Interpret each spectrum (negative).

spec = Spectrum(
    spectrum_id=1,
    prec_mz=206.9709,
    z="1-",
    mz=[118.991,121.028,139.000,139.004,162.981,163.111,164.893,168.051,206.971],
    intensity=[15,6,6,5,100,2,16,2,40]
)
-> Reads as inorganic or metal-containing ion. Elutes at 976 s. Energy setting: 25.

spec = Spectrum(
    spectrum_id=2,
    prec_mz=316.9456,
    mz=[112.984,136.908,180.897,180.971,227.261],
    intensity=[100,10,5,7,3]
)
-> Reads as inorganic or metal-containing ion. Elutes at 975 s. Energy setting: 25.

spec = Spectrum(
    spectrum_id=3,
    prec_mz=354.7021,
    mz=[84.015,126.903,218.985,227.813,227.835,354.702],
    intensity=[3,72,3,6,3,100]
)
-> Reads as inorganic or metal-containing ion. This scan alone may not settle the call. Elutes at 976 s. Energy setting: 25.

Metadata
Organism or sample type: Mus musculus
Acquired on: Thermo Q Exactive Plus Orbitrap
Preparation in this study: Liver lipids extracted by MTBE/methanol/water, dried under nitrogen; reversed-phase C18 UPLC; Q Exactive Plus, positive and negative ESI, MS1 200-1800, HCD MS2; LipidSearch identification.
Study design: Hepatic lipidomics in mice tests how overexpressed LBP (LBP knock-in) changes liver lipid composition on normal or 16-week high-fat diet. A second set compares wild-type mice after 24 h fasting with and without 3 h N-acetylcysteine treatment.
Method: negative mode, reversed phase C18
Material: liver
Treatment: normal diet
Time: 16 weeks
Genotype: LBP overexpression knock-in (LBP KI/KI)
Dataset: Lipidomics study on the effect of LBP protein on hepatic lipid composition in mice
